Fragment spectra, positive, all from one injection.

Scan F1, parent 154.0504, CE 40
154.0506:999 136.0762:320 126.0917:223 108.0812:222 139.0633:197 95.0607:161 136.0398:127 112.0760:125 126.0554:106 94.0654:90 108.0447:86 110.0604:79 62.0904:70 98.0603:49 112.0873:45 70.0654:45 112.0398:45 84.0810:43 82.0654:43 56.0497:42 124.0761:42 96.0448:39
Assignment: C7H8NO3+; most likely C7H7NO3 as [M+H]+. No structure assigned.

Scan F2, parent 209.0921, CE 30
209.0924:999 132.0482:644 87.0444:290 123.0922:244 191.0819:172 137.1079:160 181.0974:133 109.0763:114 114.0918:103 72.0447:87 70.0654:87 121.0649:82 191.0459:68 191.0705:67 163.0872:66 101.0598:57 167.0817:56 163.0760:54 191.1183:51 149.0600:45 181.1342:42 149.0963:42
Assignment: Tentative composition C10H13N2O3+. Estimated probability 0.82.
Peak formulas, by exact mass: 209.0924: C10H13N2O3+ precursor | 191.0819: C10H11N2O2+ (loss of H2O) | 181.0974: C9H13N2O2+ (loss of CO) | 167.0817: C8H11N2O2+ (loss of C2H2O) | 163.0872: C9H11N2O+ (loss of CH2O2) | 149.0600: C9H9O2+ (loss of CH4N2O) | 137.1079: C8H13N2+ (loss of C2O3) | 123.0922: C7H11N2+ (loss of C3H2O3) | 121.0649: C8H9O+ (loss of C2H4N2O2) | 109.0763: C6H9N2+ | 101.0598: C5H9O2+ | 87.0444: C4H7O2+ | 72.0447: C3H6NO+ | 70.0654: C4H8N+

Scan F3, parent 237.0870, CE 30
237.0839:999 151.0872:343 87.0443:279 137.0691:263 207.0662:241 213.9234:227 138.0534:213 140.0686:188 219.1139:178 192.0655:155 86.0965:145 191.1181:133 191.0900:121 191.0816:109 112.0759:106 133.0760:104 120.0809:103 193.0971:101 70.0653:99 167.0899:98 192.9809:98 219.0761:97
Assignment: Tentative composition C11H13N2O4+. A better scan would help confirm this.

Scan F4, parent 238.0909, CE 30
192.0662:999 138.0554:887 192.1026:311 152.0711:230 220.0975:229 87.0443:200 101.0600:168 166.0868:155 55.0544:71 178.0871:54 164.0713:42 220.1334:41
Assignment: Low-mass fragments fit 152.0711 C8H10NO2+, 138.0554 C7H8NO2+, 101.0600 C5H9O2+, 87.0443 C4H7O2+, 55.0544 C4H7+.

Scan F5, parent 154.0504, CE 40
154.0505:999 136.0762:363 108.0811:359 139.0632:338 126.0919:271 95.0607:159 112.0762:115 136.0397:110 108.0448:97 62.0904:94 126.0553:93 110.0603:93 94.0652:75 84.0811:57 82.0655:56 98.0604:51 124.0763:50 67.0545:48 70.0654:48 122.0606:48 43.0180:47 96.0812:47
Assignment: C7H8NO3+; most likely C7H7NO3 as [M+H]+. No structure assigned.

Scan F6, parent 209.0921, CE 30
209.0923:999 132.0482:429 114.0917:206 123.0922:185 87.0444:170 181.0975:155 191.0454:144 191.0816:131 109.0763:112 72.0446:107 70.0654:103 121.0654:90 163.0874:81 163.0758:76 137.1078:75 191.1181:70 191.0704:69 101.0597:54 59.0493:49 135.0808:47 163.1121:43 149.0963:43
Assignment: Tentative composition C10H13N2O3+. Estimated probability 0.82.
Peak formulas, by exact mass: 209.0923: C10H13N2O3+ precursor | 191.0816: C10H11N2O2+ (loss of H2O) | 181.0975: C9H13N2O2+ (loss of CO) | 163.0874: C9H11N2O+ (loss of CH2O2) | 137.1078: C8H13N2+ (loss of C2O3) | 135.0808: C9H11O+ (loss of CH2N2O2) | 123.0922: C7H11N2+ (loss of C3H2O3) | 121.0654: C8H9O+ (loss of C2H4N2O2) | 109.0763: C6H9N2+ | 101.0597: C5H9O2+ | 87.0444: C4H7O2+ | 72.0446: C3H6NO+ | 70.0654: C4H8N+ | 59.0493: C3H7O+

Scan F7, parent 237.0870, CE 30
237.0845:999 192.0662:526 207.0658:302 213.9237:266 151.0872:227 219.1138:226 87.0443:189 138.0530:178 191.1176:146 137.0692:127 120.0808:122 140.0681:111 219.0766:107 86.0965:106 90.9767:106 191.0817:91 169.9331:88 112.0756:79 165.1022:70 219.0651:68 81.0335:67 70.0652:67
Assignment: Tentative composition C11H13N2O4+. A better scan would help confirm this.

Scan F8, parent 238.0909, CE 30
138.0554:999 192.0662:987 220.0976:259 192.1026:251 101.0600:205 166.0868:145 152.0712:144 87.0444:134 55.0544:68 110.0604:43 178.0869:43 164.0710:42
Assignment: Low-mass fragments fit 152.0712 C8H10NO2+, 138.0554 C7H8NO2+, 101.0600 C5H9O2+, 87.0444 C4H7O2+, 55.0544 C4H7+.

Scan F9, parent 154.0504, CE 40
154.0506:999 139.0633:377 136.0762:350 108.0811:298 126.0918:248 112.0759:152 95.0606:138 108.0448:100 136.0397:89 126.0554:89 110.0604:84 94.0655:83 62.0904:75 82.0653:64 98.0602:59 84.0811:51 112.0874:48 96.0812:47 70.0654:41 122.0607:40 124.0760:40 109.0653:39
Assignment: C7H8NO3+; most likely C7H7NO3 as [M+H]+. No structure assigned.

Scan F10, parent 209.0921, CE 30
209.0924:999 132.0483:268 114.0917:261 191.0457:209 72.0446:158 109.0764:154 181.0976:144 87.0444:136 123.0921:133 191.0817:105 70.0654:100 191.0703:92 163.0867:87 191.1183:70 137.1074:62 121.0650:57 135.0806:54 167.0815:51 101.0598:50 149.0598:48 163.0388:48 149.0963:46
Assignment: Tentative composition C10H13N2O3+. Estimated probability 0.82.
Peak formulas, by exact mass: 209.0924: C10H13N2O3+ precursor | 191.0817: C10H11N2O2+ (loss of H2O) | 181.0976: C9H13N2O2+ (loss of CO) | 163.0867: C9H11N2O+ (loss of CH2O2) | 149.0598: C9H9O2+ (loss of CH4N2O) | 137.1074: C8H13N2+ (loss of C2O3) | 135.0806: C9H11O+ (loss of CH2N2O2) | 123.0921: C7H11N2+ (loss of C3H2O3) | 121.0650: C8H9O+ (loss of C2H4N2O2) | 109.0764: C6H9N2+ | 101.0598: C5H9O2+ | 87.0444: C4H7O2+ | 72.0446: C3H6NO+ | 70.0654: C4H8N+

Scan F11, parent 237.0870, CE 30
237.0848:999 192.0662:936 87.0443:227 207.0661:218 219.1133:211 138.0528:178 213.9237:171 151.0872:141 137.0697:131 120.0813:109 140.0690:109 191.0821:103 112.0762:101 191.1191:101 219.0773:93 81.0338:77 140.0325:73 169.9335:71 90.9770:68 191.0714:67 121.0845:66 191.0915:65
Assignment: Tentative composition C11H13N2O4+. A better scan would help confirm this. Estimated probability 0.83.
Peak formulas, by exact mass: 219.0773: C11H11N2O3+ (loss of H2O) | 192.0662: C10H10NO3+ (loss of CH3NO) | 191.0821: C10H11N2O2+ (loss of CH2O2) | 151.0872: C8H11N2O+ (loss of C3H2O3) | 120.0813: C8H10N+ | 112.0762: C6H10NO+ | 87.0443: C4H7O2+ | 81.0338: C5H5O+

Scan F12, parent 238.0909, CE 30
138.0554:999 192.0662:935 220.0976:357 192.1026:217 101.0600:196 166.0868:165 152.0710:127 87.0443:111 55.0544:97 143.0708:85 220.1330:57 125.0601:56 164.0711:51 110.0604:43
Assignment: Low-mass fragments fit 152.0710 C8H10NO2+, 138.0554 C7H8NO2+, 125.0601 C7H9O2+, 101.0600 C5H9O2+, 87.0443 C4H7O2+, 55.0544 C4H7+.

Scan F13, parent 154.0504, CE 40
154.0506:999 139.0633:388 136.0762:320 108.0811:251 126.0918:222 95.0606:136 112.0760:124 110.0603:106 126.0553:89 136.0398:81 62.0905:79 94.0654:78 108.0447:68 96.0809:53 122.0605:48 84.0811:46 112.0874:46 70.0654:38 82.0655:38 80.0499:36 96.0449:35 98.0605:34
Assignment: C7H8NO3+; most likely C7H7NO3 as [M+H]+. No structure assigned.

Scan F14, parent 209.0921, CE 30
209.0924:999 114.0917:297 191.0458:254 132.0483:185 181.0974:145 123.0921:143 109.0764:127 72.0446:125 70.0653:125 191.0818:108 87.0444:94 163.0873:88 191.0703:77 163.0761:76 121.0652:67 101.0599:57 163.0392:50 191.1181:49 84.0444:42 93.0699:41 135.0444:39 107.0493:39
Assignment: Tentative composition C10H13N2O3+. Estimated probability 0.82.
Peak formulas, by exact mass: 209.0924: C10H13N2O3+ precursor | 191.0818: C10H11N2O2+ (loss of H2O) | 181.0974: C9H13N2O2+ (loss of CO) | 163.0873: C9H11N2O+ (loss of CH2O2) | 163.0392: C9H7O3+ (loss of CH6N2) | 135.0444: C8H7O2+ (loss of C2H6N2O) | 123.0921: C7H11N2+ (loss of C3H2O3) | 121.0652: C8H9O+ (loss of C2H4N2O2) | 109.0764: C6H9N2+ | 107.0493: C7H7O+ | 101.0599: C5H9O2+ | 93.0699: C7H9+ | 87.0444: C4H7O2+ | 84.0444: C4H6NO+ | 72.0446: C3H6NO+ | 70.0653: C4H8N+

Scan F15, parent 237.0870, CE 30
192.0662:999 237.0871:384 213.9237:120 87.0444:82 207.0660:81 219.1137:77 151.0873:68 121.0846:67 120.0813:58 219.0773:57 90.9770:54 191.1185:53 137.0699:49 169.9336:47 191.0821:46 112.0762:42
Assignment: Tentative composition C11H13N2O4+. A better scan would help confirm this. Estimated probability 0.70.
Peak formulas, by exact mass: 237.0871: C11H13N2O4+ precursor | 219.0773: C11H11N2O3+ (loss of H2O) | 192.0662: C10H10NO3+ (loss of CH3NO) | 191.0821: C10H11N2O2+ (loss of CH2O2) | 151.0873: C8H11N2O+ (loss of C3H2O3) | 120.0813: C8H10N+ | 112.0762: C6H10NO+ | 87.0444: C4H7O2+

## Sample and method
Acquired on: Thermo Orbitrap Exploris 480
Study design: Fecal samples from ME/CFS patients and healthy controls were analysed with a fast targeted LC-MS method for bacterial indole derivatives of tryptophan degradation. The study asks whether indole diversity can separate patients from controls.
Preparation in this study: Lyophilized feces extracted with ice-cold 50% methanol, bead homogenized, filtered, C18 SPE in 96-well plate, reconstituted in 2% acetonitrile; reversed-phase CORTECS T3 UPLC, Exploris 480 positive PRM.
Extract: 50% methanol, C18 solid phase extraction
Clinical group: ME/CFS patient
Material: feces
Sample: sample source: Fecal sample
Title: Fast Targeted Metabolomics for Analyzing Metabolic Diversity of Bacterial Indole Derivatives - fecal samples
